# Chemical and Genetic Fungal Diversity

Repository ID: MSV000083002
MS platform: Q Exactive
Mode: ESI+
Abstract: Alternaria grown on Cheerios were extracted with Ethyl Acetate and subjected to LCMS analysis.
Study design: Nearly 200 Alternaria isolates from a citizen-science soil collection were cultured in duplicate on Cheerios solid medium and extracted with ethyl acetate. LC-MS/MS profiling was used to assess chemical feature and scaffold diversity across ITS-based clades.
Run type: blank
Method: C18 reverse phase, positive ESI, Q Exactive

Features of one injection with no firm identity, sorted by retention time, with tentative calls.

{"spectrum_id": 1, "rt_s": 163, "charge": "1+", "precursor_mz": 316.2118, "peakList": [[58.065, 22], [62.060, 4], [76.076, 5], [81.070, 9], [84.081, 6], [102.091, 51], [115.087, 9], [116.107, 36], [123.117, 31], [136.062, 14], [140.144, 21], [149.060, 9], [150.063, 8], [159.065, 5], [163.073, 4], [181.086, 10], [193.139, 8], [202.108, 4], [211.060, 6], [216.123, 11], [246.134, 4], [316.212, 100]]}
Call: Ion C16H30NO5+, likely [M+H]+ of C16H29NO5; structure open. Confidence 0.82.
Chance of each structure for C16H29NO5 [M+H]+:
  COC(=O)CCC(=O)OCCN1C(C)(C)CC(O)CC1(C)C, p=0.38
  C=C(CC(=O)OC)OOCCN1C(C)(C)CC(O)CC1(C)C, p=0.19
  CCCON1C(C)(C)CC(OC(=O)CCC(=O)O)CC1(C)C, p=0.04
  something else, p=0.39
Peaks:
  58.065 C3H8N+
  62.060 C2H8NO+
  76.076 C3H10NO+
  81.070 C6H9+
  84.081 C5H10N+
  102.091 C5H12NO+
  116.107 C6H14NO+
  123.117 C9H15+
  140.144 C9H18N+
  149.060 C9H9O2+
  159.065 C7H11O4+
  202.108 C9H16NO4+
  216.123 C10H18NO4+
  246.134 C11H20NO5+ (C5H10 lost)
  316.212 precursor

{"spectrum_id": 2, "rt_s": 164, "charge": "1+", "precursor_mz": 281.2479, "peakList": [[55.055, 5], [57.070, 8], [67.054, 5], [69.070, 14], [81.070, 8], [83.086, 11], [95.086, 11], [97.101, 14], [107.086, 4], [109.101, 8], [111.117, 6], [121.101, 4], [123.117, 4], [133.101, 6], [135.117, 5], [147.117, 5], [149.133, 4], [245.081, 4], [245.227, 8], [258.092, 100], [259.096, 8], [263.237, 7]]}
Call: Composition C18H33O2+; not identified further. Some main peaks are unassigned, so the spectrum may be mixed.

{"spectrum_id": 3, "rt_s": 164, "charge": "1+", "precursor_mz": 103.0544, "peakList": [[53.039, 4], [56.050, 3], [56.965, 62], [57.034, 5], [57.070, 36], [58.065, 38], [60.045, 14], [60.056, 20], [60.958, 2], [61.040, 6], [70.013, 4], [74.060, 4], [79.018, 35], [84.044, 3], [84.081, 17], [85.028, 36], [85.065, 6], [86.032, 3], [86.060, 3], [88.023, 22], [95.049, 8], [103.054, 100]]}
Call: Formula: undetermined. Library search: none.

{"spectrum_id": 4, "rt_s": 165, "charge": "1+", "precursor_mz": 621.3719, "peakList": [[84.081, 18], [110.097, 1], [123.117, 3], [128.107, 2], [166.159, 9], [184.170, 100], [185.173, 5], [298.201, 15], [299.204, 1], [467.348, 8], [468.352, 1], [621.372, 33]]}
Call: Small ions: 166.159 C11H20N+, 84.081 C5H10N+. Often a marker: 84.081 (lysine or pipecolate immonium); isomers are possible. Formula: undetermined. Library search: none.

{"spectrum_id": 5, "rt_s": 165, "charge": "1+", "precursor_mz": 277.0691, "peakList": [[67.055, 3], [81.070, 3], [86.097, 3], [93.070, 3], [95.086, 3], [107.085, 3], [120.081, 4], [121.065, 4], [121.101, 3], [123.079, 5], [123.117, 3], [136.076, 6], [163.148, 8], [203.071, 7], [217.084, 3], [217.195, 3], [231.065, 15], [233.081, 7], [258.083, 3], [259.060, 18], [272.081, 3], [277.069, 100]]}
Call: Small ions: 121.101 C9H13+, 121.065 C8H9O+, 107.085 C8H11+, 95.086 C7H11+, 93.070 C7H9+, 86.097 C5H12N+, 81.070 C6H9+, 67.055 C5H7+. Often a marker: 86.097 (leucine or isoleucine immonium); isomers are possible. Formula: undetermined. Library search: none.

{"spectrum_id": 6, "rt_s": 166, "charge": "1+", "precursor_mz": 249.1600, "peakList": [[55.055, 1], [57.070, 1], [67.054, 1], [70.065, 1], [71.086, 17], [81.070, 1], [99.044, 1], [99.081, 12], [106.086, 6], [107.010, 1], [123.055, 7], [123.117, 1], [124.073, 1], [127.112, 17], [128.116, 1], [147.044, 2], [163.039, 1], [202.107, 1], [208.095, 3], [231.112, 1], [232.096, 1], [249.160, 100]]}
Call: Small ions: 127.112 C8H15O+, 123.117 C9H15+, 123.055 C6H7N2O+, 99.081 C6H11O+, 81.070 C6H9+, 71.086 C5H11+, 57.070 C4H9+. Formula candidates: C14H21N2O2+, score 0.44. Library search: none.

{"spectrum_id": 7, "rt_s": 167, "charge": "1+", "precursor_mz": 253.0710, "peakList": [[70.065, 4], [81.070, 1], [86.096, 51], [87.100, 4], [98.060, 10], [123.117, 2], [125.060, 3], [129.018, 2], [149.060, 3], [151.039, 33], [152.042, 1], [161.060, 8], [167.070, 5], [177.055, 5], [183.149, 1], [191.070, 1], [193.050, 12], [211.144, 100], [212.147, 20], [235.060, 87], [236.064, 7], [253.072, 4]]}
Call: Neutral losses: H2O to 235.060, C2H4O2 to 193.050. Small ions: 98.060 C5H8NO+. Formula: undetermined. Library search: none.

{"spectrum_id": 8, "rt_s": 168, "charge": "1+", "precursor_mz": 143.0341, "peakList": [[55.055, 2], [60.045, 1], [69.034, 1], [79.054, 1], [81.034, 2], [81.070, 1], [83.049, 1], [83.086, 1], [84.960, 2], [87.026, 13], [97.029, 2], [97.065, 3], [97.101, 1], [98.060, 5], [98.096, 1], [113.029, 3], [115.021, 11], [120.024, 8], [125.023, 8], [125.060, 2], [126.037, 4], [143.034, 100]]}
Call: Ion C6H7O4+, likely [M+H]+ of C6H6O4; structure open.

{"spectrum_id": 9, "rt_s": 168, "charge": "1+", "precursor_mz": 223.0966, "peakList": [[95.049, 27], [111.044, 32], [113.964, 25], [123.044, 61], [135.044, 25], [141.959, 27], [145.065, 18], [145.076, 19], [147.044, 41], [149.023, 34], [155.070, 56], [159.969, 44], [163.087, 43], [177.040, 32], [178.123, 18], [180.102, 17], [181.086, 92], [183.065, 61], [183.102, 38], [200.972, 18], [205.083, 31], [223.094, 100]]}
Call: Neutral losses: C2H2O to 181.086. Small ions: 155.070 C8H11O3+, 145.076 C9H9N2+, 123.044 C7H7O2+, 111.044 C6H7O2+, 95.049 C6H7O+. Formula: undetermined. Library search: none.

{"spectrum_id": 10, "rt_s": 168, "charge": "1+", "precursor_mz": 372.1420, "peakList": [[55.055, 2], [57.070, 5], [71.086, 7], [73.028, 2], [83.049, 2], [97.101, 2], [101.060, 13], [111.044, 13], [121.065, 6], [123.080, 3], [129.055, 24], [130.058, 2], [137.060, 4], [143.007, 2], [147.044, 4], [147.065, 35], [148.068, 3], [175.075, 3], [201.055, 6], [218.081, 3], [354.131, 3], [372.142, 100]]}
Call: Ion formula probably C18H23NNaO6+. This ion alone may not settle the call. Confidence 0.81.
Peaks:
  55.055 C4H7+
  57.070 C4H9+
  71.086 C5H11+
  73.028 C3H5O2+
  83.049 C5H7O+
  97.101 C7H13+
  101.060 C5H9O2+
  111.044 C6H7O2+
  121.065 C8H9O+
  123.080 C8H11O+
  129.055 C6H9O3+
  137.060 C8H9O2+
  147.044 C9H7O2+
  147.065 C6H11O4+
  175.075 C11H11O2+
  201.055 C12H9O3+
  218.081 C12H12NO3+
  354.131 C18H21NNaO5+ (H2O lost)
  372.142 precursor

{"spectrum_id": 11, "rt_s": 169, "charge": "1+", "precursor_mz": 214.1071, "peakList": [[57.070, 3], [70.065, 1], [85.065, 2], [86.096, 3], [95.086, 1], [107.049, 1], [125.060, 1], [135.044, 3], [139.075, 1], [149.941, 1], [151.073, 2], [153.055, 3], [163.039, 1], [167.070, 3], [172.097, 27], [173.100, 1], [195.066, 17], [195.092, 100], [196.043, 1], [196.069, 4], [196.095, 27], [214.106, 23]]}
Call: Ion formula probably C10H16NO4+.

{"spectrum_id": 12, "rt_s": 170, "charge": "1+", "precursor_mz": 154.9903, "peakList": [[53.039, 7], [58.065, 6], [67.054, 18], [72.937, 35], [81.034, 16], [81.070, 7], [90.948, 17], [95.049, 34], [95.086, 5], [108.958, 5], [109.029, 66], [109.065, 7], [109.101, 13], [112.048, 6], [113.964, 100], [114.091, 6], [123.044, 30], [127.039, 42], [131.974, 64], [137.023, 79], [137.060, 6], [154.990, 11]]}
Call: Reads as iron adduct ion (FeC4H7N2O+). Confidence 0.93.

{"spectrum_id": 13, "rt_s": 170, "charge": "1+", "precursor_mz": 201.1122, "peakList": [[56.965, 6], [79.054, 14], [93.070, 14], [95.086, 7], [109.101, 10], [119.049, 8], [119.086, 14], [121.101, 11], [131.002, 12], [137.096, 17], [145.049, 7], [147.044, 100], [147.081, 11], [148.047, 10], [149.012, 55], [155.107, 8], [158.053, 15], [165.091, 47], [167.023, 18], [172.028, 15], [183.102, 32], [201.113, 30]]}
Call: Ion C10H17O4+, likely [M+H]+ of C10H16O4; structure open. Some main peaks are unassigned, so the spectrum may be mixed.

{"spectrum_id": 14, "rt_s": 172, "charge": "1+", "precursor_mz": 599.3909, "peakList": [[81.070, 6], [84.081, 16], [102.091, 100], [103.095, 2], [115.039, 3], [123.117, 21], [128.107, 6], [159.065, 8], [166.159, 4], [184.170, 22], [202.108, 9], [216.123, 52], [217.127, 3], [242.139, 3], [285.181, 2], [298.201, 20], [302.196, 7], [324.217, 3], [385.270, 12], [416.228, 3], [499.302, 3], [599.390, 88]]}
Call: Formula candidates: C31H55N2O9+, score 0.57. Assuming C31H55N2O9+: fragments: 385.270 C20H37N2O5+, 302.196 C15H28NO5+, 298.201 C16H28NO4+, 216.123 C10H18NO4+, 202.108 C9H16NO4+, 184.170 C11H22NO+, 166.159 C11H20N+, 159.065 C7H11O4+, 128.107 C7H14NO+, 123.117 C9H15+, 102.091 C5H12NO+, 84.081 C5H10N+, 81.070 C6H9+. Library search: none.

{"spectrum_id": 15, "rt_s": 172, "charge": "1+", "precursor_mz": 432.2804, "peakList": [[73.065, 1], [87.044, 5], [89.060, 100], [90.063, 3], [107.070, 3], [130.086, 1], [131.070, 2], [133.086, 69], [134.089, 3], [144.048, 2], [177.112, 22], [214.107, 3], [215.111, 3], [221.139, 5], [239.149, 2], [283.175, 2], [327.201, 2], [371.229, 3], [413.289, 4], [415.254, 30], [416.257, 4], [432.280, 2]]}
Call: Likely Nonaethylene glycol, OCCOCCOCCOCCOCCOCCOCCOCCOCCO (C18H38O10, [M+NH4]+). Class: Organooxygen compounds. Confidence 0.88.
Chance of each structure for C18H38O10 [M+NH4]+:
  Nonaethylene glycol, OCCOCCOCCOCCOCCOCCOCCOCCOCCO, p=0.88
  something else, p=0.12
Peaks:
  87.044 C4H7O2+
  89.060 C4H9O2+ (piece *CCOCCO)
  133.086 C6H13O3+ (piece *CCOCCOCCO)
  177.112 C8H17O4+ (piece *CCOCCOCCOCCO)
  221.139 C10H21O5+ (piece *CCOCCOCCOCCOCCO)
  415.254 C18H39O10+ (NH3 lost)
  432.280 precursor
